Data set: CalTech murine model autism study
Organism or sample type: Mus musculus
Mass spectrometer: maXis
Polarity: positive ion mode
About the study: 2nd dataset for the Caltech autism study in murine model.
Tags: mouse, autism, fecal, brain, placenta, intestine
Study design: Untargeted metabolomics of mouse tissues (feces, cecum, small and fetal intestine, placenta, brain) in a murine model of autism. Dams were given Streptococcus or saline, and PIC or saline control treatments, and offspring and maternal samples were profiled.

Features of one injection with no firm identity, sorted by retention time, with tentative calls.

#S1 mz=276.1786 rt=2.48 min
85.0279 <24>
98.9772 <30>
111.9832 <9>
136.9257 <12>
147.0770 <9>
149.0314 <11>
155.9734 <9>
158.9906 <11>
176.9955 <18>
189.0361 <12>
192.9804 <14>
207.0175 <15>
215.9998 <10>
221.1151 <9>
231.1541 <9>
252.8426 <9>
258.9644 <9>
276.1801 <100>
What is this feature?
Fragments with one fitting formula: 85.0279 C4H5O2+. No confident formula. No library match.

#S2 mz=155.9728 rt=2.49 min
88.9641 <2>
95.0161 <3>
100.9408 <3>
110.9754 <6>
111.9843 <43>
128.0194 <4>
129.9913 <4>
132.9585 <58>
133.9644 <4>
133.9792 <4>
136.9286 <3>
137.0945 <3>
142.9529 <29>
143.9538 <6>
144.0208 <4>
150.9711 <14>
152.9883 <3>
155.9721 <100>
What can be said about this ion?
Likely inorganic or metal-containing ion.

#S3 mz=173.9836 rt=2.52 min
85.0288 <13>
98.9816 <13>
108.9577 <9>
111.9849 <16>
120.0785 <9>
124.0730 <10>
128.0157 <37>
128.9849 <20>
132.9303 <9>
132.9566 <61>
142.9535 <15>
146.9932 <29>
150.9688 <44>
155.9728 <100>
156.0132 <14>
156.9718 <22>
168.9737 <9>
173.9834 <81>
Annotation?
Likely inorganic or metal-containing ion.

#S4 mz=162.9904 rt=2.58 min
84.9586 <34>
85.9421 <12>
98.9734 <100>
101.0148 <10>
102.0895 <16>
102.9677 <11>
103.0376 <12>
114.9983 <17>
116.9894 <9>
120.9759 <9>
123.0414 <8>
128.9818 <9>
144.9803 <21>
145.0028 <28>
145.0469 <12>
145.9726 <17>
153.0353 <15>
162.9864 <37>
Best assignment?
Likely inorganic or metal-containing ion. A better scan would help confirm this.

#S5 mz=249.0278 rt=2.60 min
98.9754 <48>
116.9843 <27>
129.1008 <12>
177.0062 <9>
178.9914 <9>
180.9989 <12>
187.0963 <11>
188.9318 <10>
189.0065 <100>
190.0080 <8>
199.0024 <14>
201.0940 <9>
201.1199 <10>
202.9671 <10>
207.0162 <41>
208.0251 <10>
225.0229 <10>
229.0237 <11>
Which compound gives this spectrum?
Mass differences fit C2H2O to 207.0162, C2H4O2 to 189.0065, C5H8O4 to 116.9843. No confident formula. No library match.

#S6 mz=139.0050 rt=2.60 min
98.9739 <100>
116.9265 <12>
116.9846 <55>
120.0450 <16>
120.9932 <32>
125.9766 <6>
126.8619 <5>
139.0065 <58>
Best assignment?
Tentative composition C3H7O4S+.

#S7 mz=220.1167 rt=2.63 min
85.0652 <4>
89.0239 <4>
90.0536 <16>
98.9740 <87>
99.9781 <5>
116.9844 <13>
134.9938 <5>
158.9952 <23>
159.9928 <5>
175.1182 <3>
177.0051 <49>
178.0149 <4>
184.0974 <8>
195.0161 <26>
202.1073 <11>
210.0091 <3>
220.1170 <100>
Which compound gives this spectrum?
The ion is C9H18NO5+. Much of the strong signal is not assigned to this ion.

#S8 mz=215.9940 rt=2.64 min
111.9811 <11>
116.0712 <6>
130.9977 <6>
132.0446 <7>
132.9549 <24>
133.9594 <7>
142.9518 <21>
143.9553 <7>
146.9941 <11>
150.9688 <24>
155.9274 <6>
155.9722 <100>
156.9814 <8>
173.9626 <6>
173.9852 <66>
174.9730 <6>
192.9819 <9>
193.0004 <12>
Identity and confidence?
Likely inorganic or metal-containing ion.

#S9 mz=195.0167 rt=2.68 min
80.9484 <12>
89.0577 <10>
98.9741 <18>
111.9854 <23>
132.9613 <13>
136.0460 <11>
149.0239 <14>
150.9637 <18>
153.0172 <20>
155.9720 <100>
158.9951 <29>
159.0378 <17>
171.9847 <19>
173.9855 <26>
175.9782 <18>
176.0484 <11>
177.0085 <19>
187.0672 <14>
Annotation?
Likely inorganic or metal-containing ion. A better scan would help confirm this.

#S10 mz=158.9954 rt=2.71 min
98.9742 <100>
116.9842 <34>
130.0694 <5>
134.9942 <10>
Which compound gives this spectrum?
Likely inorganic or metal-containing ion.

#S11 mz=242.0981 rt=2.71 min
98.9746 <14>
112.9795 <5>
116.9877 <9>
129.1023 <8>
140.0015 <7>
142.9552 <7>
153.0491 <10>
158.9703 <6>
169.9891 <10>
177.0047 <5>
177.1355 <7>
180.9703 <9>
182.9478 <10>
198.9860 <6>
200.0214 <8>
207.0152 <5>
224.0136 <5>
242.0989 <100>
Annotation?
The ion is C9H17NNaO5+. This ion alone may not settle the call.

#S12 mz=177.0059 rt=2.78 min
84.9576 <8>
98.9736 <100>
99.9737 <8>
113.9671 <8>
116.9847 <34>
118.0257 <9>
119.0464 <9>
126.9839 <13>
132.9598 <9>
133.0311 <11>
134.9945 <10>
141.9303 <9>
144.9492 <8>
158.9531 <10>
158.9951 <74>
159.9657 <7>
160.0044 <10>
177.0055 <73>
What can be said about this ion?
Likely inorganic or metal-containing ion.

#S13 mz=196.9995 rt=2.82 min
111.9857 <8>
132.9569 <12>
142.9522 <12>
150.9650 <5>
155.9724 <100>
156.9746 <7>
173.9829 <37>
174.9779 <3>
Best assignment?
Likely inorganic or metal-containing ion.

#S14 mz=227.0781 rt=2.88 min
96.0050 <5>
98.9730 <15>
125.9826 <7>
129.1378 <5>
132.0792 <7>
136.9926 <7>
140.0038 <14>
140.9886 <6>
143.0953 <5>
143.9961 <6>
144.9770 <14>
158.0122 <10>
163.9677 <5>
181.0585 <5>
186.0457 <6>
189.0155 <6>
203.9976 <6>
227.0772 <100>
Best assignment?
The ion is C11H12N2NaO2+. This ion alone may not settle the call.

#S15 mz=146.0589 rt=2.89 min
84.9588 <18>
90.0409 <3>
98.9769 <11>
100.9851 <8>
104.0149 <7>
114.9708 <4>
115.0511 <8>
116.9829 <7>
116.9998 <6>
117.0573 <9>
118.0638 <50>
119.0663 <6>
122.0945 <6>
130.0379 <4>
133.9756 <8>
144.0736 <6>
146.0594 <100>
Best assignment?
The ion is C9H8NO+. A better scan would help confirm this.

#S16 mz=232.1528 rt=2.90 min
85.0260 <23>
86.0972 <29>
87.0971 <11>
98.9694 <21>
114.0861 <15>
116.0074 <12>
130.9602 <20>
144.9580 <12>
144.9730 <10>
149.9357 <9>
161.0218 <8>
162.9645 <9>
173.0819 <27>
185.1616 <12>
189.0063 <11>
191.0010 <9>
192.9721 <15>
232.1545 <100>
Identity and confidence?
The ion is C11H22NO4+. A better scan would help confirm this.

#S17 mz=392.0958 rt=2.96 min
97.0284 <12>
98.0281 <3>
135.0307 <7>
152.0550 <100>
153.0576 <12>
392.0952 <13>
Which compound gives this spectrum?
C12H19N5O8P+; most likely C12H18N5O8P as [M+H]+. No structure assigned. Likely class: Purine nucleotides. A better scan would help confirm this.
Annotated peaks: 392.0952: precursor; 97.0284: C5H5O2+
Possible structures for C12H18N5O8P [M+H]+ (probability): CCOP(=O)(O)OC1C(CO)OC(n2cnc3c(=O)[nH]c(N)nc32)C1O, p=0.37; CCOP(=O)(O)OCC1OC(n2cnc3c(=O)[nH]c(N)nc32)C(O)C1O (in silico), p=0.05; something else, p=0.58

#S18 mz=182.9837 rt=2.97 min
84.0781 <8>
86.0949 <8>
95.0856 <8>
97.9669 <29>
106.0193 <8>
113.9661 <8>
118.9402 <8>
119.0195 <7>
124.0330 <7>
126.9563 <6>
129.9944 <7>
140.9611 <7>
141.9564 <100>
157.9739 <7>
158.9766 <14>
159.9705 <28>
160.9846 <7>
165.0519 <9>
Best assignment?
Likely inorganic or metal-containing ion.

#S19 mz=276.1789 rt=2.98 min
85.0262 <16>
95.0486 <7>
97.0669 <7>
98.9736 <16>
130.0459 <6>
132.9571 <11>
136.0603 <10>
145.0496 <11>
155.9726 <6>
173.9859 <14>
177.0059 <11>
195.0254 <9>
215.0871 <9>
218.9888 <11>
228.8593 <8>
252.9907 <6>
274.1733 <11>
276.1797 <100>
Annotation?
Tentative composition C13H26NO5+. A better scan would help confirm this.

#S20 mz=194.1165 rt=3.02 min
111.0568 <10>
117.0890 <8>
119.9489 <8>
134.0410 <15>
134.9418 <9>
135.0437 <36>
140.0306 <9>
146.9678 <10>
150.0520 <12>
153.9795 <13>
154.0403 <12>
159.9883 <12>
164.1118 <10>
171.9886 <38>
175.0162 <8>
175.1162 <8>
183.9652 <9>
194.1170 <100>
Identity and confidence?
Tentative composition C11H16NO2+.

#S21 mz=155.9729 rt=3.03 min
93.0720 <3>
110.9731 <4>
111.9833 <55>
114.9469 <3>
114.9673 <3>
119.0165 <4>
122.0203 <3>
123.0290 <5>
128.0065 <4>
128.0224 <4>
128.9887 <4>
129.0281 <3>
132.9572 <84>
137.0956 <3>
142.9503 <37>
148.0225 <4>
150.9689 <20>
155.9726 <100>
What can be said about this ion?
Likely inorganic or metal-containing ion.

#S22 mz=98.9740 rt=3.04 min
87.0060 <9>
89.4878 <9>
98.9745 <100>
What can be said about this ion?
Tentative composition H3O4S+. May be an in-source fragment.

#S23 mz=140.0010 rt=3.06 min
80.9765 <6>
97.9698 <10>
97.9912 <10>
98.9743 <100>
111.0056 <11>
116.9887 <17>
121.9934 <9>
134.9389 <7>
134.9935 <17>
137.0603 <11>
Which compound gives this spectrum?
Likely inorganic or metal-containing ion.

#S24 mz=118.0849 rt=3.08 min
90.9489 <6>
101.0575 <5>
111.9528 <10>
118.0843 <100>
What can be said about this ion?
Tentative composition C5H12NO2+. A better scan would help confirm this.

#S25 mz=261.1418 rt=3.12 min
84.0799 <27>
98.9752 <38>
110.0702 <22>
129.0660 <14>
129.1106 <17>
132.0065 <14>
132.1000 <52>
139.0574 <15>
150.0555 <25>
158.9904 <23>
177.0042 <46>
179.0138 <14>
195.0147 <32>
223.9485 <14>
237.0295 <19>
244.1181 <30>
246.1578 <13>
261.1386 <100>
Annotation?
Mass differences fit C5H7NO3 to 132.1000. Fragments with one fitting formula: 84.0799 C5H10N+. No confident formula. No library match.
